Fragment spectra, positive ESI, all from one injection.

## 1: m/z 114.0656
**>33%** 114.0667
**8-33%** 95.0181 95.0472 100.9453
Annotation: Tentative composition C4H8N3O+. This ion alone may not settle the call. tR 0.5 min.

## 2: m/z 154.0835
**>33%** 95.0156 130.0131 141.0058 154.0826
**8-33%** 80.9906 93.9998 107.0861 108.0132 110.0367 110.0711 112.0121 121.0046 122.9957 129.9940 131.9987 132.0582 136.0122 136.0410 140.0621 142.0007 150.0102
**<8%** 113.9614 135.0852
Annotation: Tentative composition C6H13NNaO2+. A better scan would help confirm this. Some main peaks are unassigned, so the spectrum may be mixed. tR 0.5 min.

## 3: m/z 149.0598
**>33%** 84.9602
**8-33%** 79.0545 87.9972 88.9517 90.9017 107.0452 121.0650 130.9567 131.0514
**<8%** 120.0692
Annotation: The ion is C9H9O2+. Some main peaks are unassigned, so the spectrum may be mixed. tR 0.9 min.

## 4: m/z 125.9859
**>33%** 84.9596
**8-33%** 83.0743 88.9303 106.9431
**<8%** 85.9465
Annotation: Likely inorganic or metal-containing ion. Estimated probability 0.65. tR 0.8 min.

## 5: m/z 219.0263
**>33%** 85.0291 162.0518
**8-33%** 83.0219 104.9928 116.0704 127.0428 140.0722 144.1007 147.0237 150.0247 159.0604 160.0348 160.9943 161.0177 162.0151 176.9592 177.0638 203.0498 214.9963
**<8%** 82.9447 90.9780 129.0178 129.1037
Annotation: By mass alone: 129.0178 C5H5O4+. tR 0.3 min.

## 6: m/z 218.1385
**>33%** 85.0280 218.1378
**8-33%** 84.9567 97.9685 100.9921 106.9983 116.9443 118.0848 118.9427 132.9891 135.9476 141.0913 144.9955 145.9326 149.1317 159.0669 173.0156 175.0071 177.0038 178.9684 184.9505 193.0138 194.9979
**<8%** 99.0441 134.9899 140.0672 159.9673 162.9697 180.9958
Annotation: The ion is C10H20NO4+. tR 0.8 min.

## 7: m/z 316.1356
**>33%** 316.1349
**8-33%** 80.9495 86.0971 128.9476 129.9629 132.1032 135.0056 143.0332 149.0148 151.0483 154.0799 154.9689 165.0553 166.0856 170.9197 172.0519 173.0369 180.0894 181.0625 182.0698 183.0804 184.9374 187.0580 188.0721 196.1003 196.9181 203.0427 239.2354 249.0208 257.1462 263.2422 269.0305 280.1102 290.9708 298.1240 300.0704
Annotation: Tentative composition C12H23NNaO7+. A better scan would help confirm this. tR 0.6 min.

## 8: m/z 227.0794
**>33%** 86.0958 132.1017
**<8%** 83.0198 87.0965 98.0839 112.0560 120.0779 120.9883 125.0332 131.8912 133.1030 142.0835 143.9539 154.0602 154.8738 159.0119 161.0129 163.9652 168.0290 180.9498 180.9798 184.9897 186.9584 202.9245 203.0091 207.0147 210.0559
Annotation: Tentative composition C11H12N2NaO2+. This ion alone may not settle the call. Some main peaks are unassigned, so the spectrum may be mixed. tR 0.6 min.

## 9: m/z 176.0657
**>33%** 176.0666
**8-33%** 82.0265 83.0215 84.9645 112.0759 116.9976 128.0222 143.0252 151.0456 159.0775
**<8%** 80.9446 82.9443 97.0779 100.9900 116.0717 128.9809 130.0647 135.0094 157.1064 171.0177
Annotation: Not annotated. tR 0.4 min.

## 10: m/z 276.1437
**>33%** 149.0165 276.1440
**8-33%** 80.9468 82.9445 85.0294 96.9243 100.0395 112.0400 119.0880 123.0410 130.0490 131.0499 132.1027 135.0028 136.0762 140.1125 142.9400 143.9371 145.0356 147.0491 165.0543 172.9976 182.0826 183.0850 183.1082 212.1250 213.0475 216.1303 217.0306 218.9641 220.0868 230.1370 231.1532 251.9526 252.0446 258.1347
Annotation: Tentative composition C12H22NO6+. tR 0.5 min.

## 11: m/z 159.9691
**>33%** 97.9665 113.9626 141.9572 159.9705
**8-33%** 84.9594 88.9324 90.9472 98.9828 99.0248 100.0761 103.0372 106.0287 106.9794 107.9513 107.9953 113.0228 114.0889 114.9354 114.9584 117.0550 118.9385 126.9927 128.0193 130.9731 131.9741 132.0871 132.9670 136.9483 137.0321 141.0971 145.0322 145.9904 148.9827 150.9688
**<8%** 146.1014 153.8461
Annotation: Tentative composition C4H2NO4S+. A better scan would help confirm this. tR 0.8 min.

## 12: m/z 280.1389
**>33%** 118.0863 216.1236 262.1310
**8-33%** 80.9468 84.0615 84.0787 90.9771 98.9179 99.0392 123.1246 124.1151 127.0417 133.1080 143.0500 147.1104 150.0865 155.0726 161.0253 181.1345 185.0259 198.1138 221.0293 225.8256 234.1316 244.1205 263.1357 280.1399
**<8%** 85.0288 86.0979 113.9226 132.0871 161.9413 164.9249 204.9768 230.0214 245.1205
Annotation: Tentative composition C11H22NO7+. tR 0.5 min.

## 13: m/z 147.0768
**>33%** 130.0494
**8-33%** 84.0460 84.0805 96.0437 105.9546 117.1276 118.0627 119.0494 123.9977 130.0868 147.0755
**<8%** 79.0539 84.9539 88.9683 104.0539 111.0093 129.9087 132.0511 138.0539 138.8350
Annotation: [M+H]+ of C5H10N2O3, probably Glutamine, NC(=O)CCC(N)C(=O)O. tR 0.5 min.

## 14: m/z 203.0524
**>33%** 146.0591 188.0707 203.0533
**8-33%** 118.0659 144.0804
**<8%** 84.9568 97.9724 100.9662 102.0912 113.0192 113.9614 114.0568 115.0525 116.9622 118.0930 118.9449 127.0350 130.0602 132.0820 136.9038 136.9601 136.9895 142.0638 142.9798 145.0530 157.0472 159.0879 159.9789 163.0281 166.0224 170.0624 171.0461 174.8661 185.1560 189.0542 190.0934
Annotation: Reads as calcium adduct ion (CaC6H15N2OS+). Estimated probability 0.57. tR 0.6 min.

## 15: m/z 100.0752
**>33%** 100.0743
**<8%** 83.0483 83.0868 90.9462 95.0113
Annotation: Tentative composition C5H10NO+. A better scan would help confirm this. tR 0.8 min.

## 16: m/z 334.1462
**>33%** 203.0516 [C12H11OS+]
**8-33%** 112.8782 149.0197 154.0837 156.9889 184.9673 204.0687 [C8H14NO3S+] 210.0499 211.0684 212.9900 268.9823 288.1703 295.0157
**<8%** 120.0786 137.0945 153.0532 154.0511 154.8924 188.0739 [C8H14NO2S+] 203.1258 205.0994 217.0822 231.0934 231.9782 239.9968 249.0352 249.9784 273.0482 273.1574 273.2666 287.0350 332.0857
Annotation: Likely formula C18H23NO3S ([M+H]+, ion C18H24NO3S+). A better scan would help confirm this. Estimated probability 0.78. tR 0.6 min.

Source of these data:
Organism or sample type: Homo sapiens
Acquired on: maXis 4G
Preparation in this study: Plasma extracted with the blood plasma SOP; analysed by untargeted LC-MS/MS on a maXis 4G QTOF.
Clinical group: healthy
Material: blood plasma
Project: Nobel twin study blood plasma
